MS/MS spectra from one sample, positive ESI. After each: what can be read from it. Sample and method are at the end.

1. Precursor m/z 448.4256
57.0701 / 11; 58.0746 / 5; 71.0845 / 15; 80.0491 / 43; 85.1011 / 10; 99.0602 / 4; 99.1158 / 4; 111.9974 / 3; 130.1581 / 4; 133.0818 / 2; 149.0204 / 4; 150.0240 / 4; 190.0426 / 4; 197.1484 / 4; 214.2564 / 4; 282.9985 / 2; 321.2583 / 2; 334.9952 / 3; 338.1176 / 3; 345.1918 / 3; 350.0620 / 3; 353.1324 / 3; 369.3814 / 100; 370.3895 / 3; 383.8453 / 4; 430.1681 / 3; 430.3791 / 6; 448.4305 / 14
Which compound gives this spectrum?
Tentative formulas, best first: C28H54N3O+ 0.11. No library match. Eluted at 17.9 min.

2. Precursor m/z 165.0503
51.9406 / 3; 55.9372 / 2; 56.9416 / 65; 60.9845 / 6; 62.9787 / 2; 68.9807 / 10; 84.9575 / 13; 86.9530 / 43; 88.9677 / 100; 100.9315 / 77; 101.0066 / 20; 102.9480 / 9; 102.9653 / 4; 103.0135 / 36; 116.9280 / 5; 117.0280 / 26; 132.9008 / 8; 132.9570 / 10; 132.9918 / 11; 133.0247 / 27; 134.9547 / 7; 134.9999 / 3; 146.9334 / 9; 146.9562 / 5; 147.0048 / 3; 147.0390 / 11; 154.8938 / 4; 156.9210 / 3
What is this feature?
Precursor loses H2O to 147.0390, CH4O to 133.0247. No confident formula. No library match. Eluted at 18.2 min.

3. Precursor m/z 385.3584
57.0694 / 11 <C4H9+>; 83.0834 / 3; 85.1013 / 5 <C6H13+>; 95.0820 / 6; 97.0987 / 5; 113.0781 / 2; 115.0547 / 5; 116.0524 / 10 <C5H10NS+>; 129.0730 / 3; 130.1580 / 100 <C8H20N+>; 143.1233 / 4; 171.1531 / 2; 172.1156 / 21 <C9H18NS+>; 173.1340 / 2; 185.1733 / 4; 203.1265 / 3; 285.2581 / 3; 307.2469 / 3; 321.1326 / 2; 321.2066 / 4; 322.1406 / 2; 331.1174 / 4; 353.0806 / 3; 363.1562 / 3; 367.3338 / 14; 385.3547 / 19
What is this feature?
Best ion formula, uncertain: C23H49N2S+. A better scan would help confirm this. Confidence 0.69. Eluted at 17.9 min.
Structure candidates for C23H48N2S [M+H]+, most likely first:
- CCCCCCCCCCCCCCNC(=S)N(CCCC)CCCC (in silico) (0.14)
- none of these (0.86)

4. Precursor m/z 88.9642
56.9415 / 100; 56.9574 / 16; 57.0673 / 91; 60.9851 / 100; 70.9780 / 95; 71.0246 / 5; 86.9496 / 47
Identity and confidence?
Likely inorganic or metal-containing ion. Confidence 0.80. Eluted at 18.0 min.

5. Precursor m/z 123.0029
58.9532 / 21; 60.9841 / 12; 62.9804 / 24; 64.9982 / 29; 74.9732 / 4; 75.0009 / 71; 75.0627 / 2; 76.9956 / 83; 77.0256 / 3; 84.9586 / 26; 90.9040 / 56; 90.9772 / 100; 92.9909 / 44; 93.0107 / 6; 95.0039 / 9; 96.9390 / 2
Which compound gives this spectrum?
Likely inorganic or metal-containing ion. A better scan would help confirm this. Confidence 0.73. Eluted at 17.9 min.

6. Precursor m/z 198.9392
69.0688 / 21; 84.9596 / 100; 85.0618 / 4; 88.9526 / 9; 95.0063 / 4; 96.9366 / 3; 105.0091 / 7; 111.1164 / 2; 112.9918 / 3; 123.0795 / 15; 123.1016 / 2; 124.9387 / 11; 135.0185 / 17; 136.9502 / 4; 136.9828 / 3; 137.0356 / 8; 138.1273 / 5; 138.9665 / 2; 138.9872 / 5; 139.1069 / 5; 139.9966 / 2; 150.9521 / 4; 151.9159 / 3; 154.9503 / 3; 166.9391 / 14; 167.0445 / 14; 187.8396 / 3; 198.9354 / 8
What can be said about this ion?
Precursor loses C2H2O3 to 124.9387. No confident formula. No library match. Eluted at 18.0 min.

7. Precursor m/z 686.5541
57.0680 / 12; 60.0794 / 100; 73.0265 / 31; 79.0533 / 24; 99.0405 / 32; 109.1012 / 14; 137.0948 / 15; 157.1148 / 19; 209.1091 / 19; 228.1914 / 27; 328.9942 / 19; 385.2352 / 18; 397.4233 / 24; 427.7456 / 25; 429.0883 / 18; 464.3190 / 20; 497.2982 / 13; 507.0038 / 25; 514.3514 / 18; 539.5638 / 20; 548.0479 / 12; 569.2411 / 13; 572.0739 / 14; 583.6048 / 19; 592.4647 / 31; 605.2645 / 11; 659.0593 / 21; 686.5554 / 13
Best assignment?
Best ion formula, uncertain: C39H76NO8+. A better scan would help confirm this. Eluted at 17.9 min.

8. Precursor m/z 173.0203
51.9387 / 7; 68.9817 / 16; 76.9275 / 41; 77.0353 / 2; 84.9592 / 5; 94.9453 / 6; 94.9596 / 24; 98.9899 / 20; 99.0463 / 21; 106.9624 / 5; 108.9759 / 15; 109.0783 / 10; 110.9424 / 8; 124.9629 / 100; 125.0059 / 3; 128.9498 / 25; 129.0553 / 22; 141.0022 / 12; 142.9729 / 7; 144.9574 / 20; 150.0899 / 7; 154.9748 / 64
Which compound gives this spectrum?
Best ion formula, uncertain: C3H10O6P+. A better scan would help confirm this. Much of the strong signal is not assigned to this ion. Eluted at 18.1 min.

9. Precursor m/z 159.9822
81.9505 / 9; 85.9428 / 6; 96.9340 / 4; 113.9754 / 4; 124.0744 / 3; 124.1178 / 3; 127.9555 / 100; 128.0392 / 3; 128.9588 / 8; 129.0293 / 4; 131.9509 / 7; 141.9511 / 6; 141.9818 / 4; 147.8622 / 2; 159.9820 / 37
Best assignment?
Likely inorganic or metal-containing ion. Confidence 0.80. Eluted at 18.2 min.

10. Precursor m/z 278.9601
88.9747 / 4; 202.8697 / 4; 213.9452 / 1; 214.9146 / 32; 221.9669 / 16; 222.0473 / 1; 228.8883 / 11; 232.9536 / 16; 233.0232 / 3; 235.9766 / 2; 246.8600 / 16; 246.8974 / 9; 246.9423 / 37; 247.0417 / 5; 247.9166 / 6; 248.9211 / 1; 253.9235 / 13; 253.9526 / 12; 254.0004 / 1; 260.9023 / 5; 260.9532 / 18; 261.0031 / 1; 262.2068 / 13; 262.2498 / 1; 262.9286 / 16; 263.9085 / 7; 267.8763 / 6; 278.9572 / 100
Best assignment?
Precursor loses CH5N to 247.9166, CH2O2 to 232.9536. No confident formula. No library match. Eluted at 18.4 min.

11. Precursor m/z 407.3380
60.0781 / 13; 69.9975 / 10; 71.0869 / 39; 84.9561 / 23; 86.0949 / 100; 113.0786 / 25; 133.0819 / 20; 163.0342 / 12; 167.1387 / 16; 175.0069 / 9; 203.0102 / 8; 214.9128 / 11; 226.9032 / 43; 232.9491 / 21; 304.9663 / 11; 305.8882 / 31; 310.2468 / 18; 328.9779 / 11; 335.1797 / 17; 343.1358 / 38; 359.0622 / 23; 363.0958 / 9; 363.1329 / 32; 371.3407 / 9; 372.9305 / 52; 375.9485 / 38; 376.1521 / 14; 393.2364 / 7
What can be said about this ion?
No confident formula. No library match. Eluted at 17.9 min.

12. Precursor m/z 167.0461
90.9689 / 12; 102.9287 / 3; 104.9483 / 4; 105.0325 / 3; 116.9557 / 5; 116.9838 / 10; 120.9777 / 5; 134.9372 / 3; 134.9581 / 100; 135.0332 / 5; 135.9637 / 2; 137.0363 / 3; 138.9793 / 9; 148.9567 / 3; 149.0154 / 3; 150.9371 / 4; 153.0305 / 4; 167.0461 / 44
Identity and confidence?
Likely calcium adduct ion: CaC4H12N2ONa+. Confidence 0.55. Eluted at 18.1 min.

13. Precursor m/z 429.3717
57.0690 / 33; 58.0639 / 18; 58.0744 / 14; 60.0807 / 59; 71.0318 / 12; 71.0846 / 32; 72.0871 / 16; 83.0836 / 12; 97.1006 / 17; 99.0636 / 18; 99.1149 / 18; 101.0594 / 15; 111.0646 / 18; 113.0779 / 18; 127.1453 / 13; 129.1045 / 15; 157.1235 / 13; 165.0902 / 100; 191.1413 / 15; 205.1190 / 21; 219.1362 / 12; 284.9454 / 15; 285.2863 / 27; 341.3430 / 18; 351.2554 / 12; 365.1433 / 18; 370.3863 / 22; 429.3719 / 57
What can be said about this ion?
Tentative formulas, best first: C24H49N2O4+ 0.15. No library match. Eluted at 17.9 min.

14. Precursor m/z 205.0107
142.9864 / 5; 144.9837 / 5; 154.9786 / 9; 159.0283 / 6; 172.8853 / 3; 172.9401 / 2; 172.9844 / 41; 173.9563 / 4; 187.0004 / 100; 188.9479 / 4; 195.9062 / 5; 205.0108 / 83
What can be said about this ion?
Likely inorganic or metal-containing ion. A better scan would help confirm this. Confidence 0.66. Eluted at 18.3 min.

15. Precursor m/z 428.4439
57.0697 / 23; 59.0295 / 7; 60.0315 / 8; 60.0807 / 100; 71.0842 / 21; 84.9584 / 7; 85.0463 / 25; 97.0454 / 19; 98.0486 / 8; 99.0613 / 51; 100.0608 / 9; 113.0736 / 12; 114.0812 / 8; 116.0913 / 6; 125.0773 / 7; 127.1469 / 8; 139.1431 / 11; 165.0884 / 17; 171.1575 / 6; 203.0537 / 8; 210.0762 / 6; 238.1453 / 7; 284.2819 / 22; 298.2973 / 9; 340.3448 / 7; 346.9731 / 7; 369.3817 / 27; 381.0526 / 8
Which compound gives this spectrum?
No confident formula. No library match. Eluted at 18.0 min.

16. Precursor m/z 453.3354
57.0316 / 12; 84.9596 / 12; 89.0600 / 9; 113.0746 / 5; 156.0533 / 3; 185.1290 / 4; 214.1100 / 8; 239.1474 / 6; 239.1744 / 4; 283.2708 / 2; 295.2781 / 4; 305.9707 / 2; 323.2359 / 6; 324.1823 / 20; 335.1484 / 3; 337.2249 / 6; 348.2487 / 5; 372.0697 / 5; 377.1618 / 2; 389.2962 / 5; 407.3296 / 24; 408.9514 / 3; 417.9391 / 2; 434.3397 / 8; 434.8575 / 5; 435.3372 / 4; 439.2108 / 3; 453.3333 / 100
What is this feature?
Precursor loses CH2O2 to 407.3296. No confident formula. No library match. Eluted at 17.9 min.

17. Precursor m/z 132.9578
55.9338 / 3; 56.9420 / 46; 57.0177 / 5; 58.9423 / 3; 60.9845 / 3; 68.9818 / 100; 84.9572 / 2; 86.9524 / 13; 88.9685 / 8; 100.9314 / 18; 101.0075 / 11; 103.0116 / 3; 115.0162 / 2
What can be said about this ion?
Likely inorganic or metal-containing ion. Confidence 0.80. Eluted at 18.4 min.

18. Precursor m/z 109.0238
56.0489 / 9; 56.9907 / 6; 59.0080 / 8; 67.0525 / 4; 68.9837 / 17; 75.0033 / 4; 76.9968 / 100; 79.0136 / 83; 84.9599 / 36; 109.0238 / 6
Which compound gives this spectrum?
Precursor loses CH2O to 79.0136, CH4O to 76.9968. No confident formula. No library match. Eluted at 18.2 min.

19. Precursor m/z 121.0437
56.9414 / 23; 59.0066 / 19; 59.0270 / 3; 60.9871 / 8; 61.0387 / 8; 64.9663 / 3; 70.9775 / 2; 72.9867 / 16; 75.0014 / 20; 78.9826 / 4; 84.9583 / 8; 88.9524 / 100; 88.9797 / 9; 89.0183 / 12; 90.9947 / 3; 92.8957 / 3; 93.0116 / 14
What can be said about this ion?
Precursor loses C2H4 to 93.0116, CH4O to 89.0183, C2H6O to 75.0014. No confident formula. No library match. Eluted at 18.3 min.

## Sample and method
Instrument: 6545 Q-TOF LC/MS
This injection: run type: blank
Study: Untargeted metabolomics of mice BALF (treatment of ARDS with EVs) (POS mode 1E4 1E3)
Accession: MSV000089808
